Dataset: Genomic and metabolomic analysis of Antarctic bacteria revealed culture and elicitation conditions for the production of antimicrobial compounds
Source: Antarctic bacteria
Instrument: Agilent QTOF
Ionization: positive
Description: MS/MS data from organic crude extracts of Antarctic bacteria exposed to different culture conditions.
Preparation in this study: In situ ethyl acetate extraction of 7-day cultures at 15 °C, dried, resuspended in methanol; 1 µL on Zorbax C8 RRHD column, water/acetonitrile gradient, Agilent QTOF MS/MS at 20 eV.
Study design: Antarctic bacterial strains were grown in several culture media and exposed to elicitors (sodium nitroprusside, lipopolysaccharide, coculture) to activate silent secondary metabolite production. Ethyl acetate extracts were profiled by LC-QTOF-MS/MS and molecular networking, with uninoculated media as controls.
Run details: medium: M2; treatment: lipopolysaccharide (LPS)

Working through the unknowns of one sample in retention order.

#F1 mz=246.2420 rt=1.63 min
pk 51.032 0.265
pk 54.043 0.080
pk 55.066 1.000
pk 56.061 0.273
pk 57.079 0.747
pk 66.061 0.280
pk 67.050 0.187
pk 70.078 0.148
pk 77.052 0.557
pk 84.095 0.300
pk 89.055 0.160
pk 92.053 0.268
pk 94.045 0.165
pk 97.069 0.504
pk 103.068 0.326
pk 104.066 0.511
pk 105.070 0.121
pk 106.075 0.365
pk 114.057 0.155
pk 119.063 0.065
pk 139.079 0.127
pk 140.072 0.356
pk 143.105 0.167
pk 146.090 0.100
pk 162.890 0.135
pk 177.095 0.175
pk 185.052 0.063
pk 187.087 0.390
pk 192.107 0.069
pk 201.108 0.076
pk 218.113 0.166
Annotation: Best ion formula, uncertain: C14H32NO2+. This scan alone may not settle the call. Much of the strong signal is not assigned to this ion.

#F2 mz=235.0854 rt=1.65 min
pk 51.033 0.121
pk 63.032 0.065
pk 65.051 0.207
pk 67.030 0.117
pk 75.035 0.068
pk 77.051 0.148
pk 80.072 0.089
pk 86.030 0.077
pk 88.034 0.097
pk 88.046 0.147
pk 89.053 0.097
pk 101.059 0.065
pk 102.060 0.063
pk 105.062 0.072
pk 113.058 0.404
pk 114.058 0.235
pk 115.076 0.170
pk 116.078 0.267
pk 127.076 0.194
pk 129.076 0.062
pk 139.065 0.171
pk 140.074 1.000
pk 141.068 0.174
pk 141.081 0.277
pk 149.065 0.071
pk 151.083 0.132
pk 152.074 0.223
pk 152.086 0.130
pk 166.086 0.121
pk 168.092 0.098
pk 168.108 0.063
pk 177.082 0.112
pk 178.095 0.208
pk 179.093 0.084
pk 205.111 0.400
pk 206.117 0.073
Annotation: Ion formula C15H11N2O+; adduct and structure open. This scan alone may not settle the call. Much of the strong signal is not assigned to this ion.

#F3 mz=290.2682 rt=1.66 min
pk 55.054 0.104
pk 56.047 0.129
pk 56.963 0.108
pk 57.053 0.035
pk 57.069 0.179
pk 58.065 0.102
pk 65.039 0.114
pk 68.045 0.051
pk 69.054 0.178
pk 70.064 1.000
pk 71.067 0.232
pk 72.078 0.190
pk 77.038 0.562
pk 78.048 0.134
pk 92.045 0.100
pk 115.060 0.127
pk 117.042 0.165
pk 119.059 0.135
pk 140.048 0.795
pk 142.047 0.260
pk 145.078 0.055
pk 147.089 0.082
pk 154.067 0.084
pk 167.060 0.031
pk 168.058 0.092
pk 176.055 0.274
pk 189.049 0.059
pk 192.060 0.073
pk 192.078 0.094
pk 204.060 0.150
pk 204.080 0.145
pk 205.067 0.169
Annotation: Best ion formula, uncertain: C16H36NO3+. This scan alone may not settle the call.

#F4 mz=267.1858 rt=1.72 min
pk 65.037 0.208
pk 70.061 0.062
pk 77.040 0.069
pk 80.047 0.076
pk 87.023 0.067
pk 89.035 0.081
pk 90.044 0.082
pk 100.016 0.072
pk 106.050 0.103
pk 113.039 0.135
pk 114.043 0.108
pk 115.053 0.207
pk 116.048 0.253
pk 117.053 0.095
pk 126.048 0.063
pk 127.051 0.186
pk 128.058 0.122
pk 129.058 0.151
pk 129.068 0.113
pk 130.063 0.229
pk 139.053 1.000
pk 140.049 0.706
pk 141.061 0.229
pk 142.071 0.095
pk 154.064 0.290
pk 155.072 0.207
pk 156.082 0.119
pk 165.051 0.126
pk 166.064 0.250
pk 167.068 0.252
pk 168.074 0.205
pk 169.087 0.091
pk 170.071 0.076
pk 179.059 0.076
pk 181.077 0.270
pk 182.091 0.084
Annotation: Probably not a sample metabolite as such: calcium adduct ion, CaC14H29NO+.

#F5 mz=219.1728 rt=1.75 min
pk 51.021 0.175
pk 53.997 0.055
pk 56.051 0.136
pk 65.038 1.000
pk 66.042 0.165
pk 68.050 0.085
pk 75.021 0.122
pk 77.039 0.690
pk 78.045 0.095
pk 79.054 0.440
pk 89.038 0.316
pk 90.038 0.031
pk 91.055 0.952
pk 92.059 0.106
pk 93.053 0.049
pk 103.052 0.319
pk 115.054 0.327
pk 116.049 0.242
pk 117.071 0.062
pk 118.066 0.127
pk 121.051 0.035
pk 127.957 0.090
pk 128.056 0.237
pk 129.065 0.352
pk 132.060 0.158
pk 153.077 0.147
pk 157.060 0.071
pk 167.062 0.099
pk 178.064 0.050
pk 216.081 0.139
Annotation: Ion C15H23O+, likely [M+H]+ of C15H22O; structure open. This scan alone may not settle the call.
Fragment ions: 117.071 = C9H9+ | 115.054 = C9H7+ | 91.055 = C7H7+ | 89.038 = C7H5+ | 79.054 = C6H7+ | 77.039 = C6H5+ | 65.038 = C5H5+

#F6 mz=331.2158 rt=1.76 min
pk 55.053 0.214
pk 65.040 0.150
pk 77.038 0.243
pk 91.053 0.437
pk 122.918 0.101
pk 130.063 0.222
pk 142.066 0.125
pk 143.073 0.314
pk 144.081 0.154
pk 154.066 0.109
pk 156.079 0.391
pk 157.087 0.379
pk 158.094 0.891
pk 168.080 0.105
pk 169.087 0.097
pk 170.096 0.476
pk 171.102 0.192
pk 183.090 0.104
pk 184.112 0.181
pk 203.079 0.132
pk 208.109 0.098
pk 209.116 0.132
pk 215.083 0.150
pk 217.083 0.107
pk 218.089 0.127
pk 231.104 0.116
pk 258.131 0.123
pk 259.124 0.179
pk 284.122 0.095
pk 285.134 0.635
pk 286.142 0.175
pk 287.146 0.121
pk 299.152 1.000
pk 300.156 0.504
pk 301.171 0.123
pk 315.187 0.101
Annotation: Best ion formula, uncertain: C23H27N2+.
Fragment ions: 315.187 = C22H23N2+ (loss of CH4) | 301.171 = C21H21N2+ (loss of C2H6) | 259.124 = C18H15N2+ (loss of C5H12) | 215.083 = C17H11+ | 184.112 = C13H14N+ | 183.090 = C12H11N2+ | 170.096 = C12H12N+ | 168.080 = C12H10N+ | 158.094 = C11H12N+ | 156.079 = C11H10N+ | 154.066 = C11H8N+ | 144.081 = C10H10N+ | 142.066 = C10H8N+ | 91.053 = C7H7+ | 77.038 = C6H5+ | 55.053 = C4H7+

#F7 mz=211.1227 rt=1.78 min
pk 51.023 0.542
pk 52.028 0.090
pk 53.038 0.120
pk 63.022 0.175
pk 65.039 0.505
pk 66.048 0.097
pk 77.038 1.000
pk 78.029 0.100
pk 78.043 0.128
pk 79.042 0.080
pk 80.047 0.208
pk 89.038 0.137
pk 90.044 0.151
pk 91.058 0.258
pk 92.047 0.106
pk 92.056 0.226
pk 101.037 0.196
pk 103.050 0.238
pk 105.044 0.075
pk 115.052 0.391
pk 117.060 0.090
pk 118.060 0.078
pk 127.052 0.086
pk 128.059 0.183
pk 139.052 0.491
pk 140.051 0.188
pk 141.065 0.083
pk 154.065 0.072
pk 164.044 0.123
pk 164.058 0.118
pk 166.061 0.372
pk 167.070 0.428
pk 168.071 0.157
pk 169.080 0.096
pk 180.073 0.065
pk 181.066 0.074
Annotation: Ion formula C14H15N2+; adduct and structure open. This scan alone may not settle the call. Much of the strong signal is not assigned to this ion.

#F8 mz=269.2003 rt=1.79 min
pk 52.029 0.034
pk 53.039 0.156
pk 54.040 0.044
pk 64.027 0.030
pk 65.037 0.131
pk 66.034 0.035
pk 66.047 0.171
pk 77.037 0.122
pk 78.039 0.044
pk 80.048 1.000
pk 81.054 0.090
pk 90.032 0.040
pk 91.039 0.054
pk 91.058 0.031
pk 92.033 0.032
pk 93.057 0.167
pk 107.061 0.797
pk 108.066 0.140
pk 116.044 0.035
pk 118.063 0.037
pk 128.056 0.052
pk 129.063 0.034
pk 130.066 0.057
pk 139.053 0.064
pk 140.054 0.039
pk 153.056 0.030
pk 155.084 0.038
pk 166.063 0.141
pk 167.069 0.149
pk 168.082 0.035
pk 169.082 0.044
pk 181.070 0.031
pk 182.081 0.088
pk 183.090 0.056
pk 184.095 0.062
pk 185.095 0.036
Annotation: [M+H]+ of C18H24N2, probably 6PPD, CC(C)CC(C)Nc1ccc(Nc2ccccc2)cc1. Likely class: Organonitrogen compounds.
Ranked candidates for C18H24N2 [M+H]+: 6PPD, CC(C)CC(C)Nc1ccc(Nc2ccccc2)cc1 88% | 4-N-hexan-2-yl-1-N-phenylbenzene-1,4-diamine, CCCCC(C)Nc1ccc(Nc2ccccc2)cc1 4% | other 8%
Fragment ions: 183.090 = C12H11N2+ (loss of C6H14) | 139.053 = C11H7+ | 130.066 = C9H8N+ | 107.061 = C6H7N2+ | 80.048 = C5H6N+ | 65.037 = C5H5+ | 53.039 = C4H5+

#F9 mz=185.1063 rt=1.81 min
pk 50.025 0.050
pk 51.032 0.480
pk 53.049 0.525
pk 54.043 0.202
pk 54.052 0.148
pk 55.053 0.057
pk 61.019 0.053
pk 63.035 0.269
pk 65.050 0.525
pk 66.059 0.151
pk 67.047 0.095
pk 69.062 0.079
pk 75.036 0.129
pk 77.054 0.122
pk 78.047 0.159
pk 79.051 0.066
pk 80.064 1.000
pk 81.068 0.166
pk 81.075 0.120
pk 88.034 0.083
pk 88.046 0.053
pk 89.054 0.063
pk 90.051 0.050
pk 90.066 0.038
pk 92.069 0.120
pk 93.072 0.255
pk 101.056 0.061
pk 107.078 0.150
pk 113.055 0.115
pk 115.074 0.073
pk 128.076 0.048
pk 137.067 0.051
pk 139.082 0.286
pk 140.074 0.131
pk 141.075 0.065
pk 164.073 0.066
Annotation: Ion formula C12H13N2+; adduct and structure open. This scan alone may not settle the call. Much of the strong signal is not assigned to this ion.

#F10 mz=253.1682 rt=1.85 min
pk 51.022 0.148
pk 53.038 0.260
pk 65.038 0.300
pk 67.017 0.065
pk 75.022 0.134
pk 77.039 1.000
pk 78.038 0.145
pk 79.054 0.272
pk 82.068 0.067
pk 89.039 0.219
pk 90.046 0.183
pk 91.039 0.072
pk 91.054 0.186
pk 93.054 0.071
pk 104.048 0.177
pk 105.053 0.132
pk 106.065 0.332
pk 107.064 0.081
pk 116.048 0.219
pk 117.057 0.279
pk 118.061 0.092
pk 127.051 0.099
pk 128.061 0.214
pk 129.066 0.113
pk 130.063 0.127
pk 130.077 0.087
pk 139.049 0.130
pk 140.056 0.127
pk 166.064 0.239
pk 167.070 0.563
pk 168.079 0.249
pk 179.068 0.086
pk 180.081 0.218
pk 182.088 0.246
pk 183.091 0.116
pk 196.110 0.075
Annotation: Ion C17H21N2+, likely [M+H]+ of C17H20N2; structure open.
Fragment ions: 196.110 = C14H14N+ (loss of C3H7N) | 180.081 = C13H10N+ (loss of C4H11N) | 168.079 = C12H10N+ (loss of C5H11N) | 166.064 = C12H8N+ (loss of C5H13N) | 116.048 = C8H6N+ | 106.065 = C7H8N+ | 104.048 = C7H6N+ | 91.054 = C7H7+ | 89.039 = C7H5+ | 79.054 = C6H7+ | 77.039 = C6H5+ | 65.038 = C5H5+ | 53.038 = C4H5+ | 51.022 = C4H3+

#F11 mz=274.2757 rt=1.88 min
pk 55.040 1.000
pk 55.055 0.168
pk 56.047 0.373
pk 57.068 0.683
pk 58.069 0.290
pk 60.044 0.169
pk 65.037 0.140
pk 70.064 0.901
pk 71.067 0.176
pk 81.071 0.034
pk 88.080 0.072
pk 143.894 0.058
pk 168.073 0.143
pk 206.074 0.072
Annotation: Best ion formula, uncertain: C16H36NO2+. This scan alone may not settle the call.
Ranked candidates: Lauryldiethanolamine, CCCCCCCCCCCCN(CCO)CCO as [M+H]+ 23% | Ethyl myristate, CCCCCCCCCCCCCC(=O)OCC as [M+NH4]+ 4% | other 73%
Fragment ions: 70.064 = C4H8N+ | 60.044 = C2H6NO+ | 55.055 = C4H7+

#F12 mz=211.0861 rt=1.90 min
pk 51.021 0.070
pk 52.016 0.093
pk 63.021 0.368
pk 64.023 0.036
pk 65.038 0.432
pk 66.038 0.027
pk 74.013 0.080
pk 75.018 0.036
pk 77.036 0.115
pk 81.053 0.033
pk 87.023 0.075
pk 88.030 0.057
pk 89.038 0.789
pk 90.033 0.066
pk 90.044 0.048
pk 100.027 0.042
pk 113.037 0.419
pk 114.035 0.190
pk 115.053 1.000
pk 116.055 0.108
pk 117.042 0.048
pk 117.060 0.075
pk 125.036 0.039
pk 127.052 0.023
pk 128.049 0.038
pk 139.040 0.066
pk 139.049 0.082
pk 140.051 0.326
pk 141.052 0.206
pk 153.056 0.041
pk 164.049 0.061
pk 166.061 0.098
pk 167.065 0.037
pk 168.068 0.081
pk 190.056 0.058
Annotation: Ion C13H11N2O+, likely [M+H]+ of C13H10N2O; structure open.
Fragment ions: 115.053 = C9H7+ (loss of C4H4N2O) | 90.033 = C6H4N+ | 89.038 = C7H5+ | 65.038 = C5H5+ | 63.021 = C5H3+ | 51.021 = C4H3+

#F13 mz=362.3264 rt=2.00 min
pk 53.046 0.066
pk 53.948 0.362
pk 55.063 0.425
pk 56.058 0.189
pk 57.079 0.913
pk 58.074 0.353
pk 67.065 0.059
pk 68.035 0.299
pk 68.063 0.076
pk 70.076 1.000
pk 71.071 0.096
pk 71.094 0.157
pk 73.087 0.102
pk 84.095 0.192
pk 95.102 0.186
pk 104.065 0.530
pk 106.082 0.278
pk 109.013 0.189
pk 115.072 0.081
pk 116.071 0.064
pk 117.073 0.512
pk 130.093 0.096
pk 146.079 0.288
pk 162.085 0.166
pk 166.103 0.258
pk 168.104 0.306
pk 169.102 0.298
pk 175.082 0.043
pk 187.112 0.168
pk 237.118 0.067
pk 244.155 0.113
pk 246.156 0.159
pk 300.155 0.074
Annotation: Ion formula C20H44NO4+; adduct and structure open. This scan alone may not settle the call. Much of the strong signal is not assigned to this ion.

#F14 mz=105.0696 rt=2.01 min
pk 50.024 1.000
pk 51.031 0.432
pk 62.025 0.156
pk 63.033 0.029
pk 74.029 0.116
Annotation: Best ion formula, uncertain: C8H9+. Much of the strong signal is not assigned to this ion.

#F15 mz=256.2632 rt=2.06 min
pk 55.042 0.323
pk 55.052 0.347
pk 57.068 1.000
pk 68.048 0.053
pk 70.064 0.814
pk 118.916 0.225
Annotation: Ion C16H34NO+, likely [M+H]+ of C16H33NO; structure open.
Fragment ions: 70.064 = C4H8N+ | 68.048 = C4H6N+ | 57.068 = C4H9+
